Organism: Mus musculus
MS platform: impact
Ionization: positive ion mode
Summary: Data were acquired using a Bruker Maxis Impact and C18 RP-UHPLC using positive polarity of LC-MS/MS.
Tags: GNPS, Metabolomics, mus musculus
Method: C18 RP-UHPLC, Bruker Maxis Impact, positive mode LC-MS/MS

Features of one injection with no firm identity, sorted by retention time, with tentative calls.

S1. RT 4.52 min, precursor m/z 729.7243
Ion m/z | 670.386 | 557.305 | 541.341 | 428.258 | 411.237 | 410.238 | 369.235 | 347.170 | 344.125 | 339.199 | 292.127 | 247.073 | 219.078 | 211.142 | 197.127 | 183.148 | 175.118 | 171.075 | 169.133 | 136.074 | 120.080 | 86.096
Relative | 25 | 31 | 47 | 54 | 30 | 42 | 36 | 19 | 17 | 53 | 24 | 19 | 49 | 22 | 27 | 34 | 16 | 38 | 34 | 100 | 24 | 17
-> Fragments with one fitting formula: 86.096 C5H12N+.

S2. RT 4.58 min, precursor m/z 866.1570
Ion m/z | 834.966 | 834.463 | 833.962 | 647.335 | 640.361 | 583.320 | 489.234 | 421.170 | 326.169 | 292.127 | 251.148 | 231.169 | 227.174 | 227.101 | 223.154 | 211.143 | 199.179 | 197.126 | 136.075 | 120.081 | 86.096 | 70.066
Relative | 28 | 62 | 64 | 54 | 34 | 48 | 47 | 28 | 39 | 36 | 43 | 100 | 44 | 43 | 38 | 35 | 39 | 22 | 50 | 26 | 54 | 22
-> Fragments with one fitting formula: 86.096 C5H12N+, 70.066 C4H8N+.

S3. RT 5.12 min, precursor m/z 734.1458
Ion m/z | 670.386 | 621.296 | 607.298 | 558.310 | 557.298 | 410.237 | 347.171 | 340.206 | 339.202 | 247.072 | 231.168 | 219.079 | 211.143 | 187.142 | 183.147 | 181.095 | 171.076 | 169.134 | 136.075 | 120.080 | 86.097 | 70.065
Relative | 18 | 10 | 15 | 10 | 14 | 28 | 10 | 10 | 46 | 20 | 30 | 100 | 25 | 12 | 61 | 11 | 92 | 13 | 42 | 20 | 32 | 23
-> Fragments with one fitting formula: 86.097 C5H12N+, 70.065 C4H8N+.

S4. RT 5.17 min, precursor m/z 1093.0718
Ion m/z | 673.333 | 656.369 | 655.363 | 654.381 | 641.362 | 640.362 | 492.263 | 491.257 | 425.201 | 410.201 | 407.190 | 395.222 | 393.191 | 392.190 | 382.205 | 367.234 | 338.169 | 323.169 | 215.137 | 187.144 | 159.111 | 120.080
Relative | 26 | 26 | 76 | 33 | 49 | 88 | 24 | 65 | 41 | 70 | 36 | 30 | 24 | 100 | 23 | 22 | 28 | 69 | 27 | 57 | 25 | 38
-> No confident match or formula.

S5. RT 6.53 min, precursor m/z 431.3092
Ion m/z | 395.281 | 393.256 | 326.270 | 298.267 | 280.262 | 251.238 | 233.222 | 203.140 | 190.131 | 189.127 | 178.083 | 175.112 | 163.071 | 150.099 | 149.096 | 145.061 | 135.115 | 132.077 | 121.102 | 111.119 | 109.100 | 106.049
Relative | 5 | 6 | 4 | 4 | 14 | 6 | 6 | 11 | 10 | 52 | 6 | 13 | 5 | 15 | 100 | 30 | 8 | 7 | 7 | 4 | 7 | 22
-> Fragments with one fitting formula: 121.102 C9H13+. Formula candidates: C22H43N2O6+ 0.17.

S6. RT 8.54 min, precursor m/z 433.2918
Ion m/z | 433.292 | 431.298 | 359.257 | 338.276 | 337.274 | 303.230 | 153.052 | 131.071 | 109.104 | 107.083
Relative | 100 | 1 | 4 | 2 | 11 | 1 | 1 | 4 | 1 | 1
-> Formula candidates: C24H42NaO5+ 0.12.

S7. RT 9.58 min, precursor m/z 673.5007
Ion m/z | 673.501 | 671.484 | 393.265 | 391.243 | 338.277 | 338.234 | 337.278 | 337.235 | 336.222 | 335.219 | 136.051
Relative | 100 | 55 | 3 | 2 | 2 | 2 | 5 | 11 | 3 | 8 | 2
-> Best ion formula, uncertain: C39H70NaO7+.

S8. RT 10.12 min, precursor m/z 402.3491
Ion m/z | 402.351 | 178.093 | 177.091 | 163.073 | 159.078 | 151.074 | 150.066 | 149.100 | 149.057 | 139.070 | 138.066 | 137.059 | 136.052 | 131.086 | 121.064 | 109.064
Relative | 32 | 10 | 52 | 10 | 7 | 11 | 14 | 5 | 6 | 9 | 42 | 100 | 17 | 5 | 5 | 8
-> Formula candidates: C25H44N3O+ 0.10.

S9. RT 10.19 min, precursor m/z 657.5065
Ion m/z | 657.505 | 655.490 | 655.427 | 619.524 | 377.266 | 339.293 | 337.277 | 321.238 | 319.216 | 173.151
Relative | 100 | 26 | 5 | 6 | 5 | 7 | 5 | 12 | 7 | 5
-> Composition C39H70NaO6+; not identified further.

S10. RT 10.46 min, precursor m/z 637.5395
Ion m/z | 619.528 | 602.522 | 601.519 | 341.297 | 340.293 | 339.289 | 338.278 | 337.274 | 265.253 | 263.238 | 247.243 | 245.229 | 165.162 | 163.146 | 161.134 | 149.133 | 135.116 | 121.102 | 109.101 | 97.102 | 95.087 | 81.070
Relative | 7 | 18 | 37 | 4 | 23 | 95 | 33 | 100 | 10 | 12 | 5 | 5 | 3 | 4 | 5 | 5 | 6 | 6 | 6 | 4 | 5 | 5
ann | C39H71O5+ (H2O lost) | - | C39H69O4+ (2 H2O lost) | - | - | C21H39O3+ | - | C21H37O3+ | C18H33O+ | C18H31O+ | C18H31+ | - | - | C12H19+ | - | C11H17+ | C10H15+ | C9H13+ | C8H13+ | - | C7H11+ | C6H9+
-> Best ion formula, uncertain: C39H73O6+.
